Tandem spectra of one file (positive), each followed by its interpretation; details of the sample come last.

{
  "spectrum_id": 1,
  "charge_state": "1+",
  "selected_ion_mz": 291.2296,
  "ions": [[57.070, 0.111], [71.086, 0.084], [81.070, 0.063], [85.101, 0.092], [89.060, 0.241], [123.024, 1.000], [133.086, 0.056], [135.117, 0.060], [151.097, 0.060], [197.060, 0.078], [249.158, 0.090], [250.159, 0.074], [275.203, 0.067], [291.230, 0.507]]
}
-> Tentative composition C17H32NaO2+. Another ion of the same compound would help confirm this. Retention 5.3 min.

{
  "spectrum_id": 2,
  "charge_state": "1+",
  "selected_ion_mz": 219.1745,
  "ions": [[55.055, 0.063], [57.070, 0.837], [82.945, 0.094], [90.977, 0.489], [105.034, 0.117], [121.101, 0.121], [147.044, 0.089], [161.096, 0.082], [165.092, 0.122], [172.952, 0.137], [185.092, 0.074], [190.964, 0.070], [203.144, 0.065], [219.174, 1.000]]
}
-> Tentative composition C15H23O+. Retention 5.2 min.
Annotated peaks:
55.055 C4H7+ (C11H16O lost)
57.070 C4H9+ (C11H14O lost)
105.034 C7H5O+ (C8H18 lost)
121.101 C9H13+ (C6H10O lost)
161.096 C11H13O+ (C4H10 lost)
203.144 C14H19O+ (CH4 lost)
219.174 C15H23O+ (precursor)

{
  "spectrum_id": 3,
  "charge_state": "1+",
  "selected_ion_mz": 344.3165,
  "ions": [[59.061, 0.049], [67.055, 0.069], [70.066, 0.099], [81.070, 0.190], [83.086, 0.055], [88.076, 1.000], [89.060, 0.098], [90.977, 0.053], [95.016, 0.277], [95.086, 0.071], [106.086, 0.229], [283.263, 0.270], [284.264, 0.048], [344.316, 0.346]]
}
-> Tentatively N,N-bis(2-hydroxyethyl)hexadecanamide, CCCCCCCCCCCCCCCC(=O)N(CCO)CCO or a related isomer (C20H41NO3, [M+H]+). Likely class: Fatty Acyls. Retention 5.1 min.
Annotated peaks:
67.055 C5H7+
70.066 C4H8N+
81.070 C6H9+
83.086 C6H11+
88.076 C4H10NO+
95.086 C7H11+
106.086 C4H12NO2+
283.263 C18H35O2+ (C2H7NO lost)
344.316 C20H42NO3+ (precursor)
Candidates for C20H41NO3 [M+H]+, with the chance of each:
0.61 N,N-bis(2-hydroxyethyl)hexadecanamide, CCCCCCCCCCCCCCCC(=O)N(CCO)CCO
0.04 2-(2-hydroxyethylamino)ethyl hexadecanoate, CCCCCCCCCCCCCCCC(=O)OCCNCCO (in silico)
0.35 none of these

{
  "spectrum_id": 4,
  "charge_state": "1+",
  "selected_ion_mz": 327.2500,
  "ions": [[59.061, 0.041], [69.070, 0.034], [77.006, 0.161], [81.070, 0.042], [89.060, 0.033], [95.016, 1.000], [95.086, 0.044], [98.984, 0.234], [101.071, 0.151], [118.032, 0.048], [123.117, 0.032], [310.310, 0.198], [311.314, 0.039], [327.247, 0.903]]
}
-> The ion is C17H36NaO4+. Another ion of the same compound would help confirm this. Some main peaks are unassigned, so the spectrum may be mixed. Retention 5.2 min.

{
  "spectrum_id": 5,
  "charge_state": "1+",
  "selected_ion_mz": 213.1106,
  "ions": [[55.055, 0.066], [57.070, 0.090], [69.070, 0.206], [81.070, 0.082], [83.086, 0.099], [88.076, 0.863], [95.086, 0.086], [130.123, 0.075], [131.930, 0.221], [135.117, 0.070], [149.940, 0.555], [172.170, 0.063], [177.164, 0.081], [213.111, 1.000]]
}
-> Low-mass fragments fit 135.117 C10H15+, 88.076 C4H10NO+, 83.086 C6H11+, 81.070 C6H9+, 69.070 C5H9+, 57.070 C4H9+, 55.055 C4H7+. Retention 5.3 min.

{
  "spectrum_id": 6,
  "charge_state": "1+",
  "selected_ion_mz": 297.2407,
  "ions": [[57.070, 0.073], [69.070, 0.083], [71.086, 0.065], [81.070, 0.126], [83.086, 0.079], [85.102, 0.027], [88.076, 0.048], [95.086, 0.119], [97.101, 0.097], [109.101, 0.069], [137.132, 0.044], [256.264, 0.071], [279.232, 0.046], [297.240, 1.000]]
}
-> Tentative composition C18H33O3+. This scan alone may not settle the call. Retention 5.4 min.
Annotated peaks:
57.070 C4H9+
69.070 C5H9+
71.086 C5H11+
81.070 C6H9+
83.086 C6H11+
85.102 C6H13+
95.086 C7H11+
97.101 C7H13+
109.101 C8H13+ (C10H20O3 lost)
137.132 C10H17+ (C8H16O3 lost)
279.232 C18H31O2+ (H2O lost)
297.240 C18H33O3+ (precursor)

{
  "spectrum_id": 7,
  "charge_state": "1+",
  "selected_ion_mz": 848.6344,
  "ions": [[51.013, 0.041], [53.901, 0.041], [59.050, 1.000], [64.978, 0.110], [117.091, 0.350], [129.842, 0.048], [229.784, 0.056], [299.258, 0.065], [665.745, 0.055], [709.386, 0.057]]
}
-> [M+NH4]+ of C42H86O15, probably CC(O)COC(C)COC(C)COC(C)COC(C)COC(C)COC(C)COC(C)COC(C)COC(C)COC(C)COC(C)COC(C)COC(C)CO. Likely class: Organooxygen compounds. This scan alone may not settle the call. Retention 5.2 min.
Annotated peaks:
59.050 C3H7O+
117.091 C6H13O2+
299.258 C18H35O3+
Candidates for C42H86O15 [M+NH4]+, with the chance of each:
0.72 CC(O)COC(C)COC(C)COC(C)COC(C)COC(C)COC(C)COC(C)COC(C)COC(C)COC(C)COC(C)COC(C)COC(C)CO
0.28 none of these

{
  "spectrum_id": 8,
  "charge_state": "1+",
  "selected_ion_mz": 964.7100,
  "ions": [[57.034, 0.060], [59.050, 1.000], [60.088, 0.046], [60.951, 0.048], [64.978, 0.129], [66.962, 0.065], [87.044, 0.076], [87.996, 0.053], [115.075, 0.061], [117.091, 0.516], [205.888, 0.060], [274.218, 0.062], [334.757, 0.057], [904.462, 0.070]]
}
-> [M+NH4]+ of C48H98O17, probably CC(O)COC(C)COC(C)COC(C)COC(C)COC(C)COC(C)COC(C)COC(C)COC(C)COC(C)COC(C)COC(C)COC(C)COC(C)COC(C)CO. Likely class: Organooxygen compounds. Retention 5.4 min.
Annotated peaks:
57.034 C3H5O+
59.050 C3H7O+
87.044 C4H7O2+
115.075 C6H11O2+
117.091 C6H13O2+
274.218 C18H28NO+
Candidates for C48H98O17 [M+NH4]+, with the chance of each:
0.71 CC(O)COC(C)COC(C)COC(C)COC(C)COC(C)COC(C)COC(C)COC(C)COC(C)COC(C)COC(C)COC(C)COC(C)COC(C)COC(C)CO
0.29 none of these

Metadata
Acquired on: Q Exactive
Method: Q Exactive, Vanquish, DDA, positive mode
Run type: blank
Title: cyclic peptide 94NPD2 - positive mode
Accession: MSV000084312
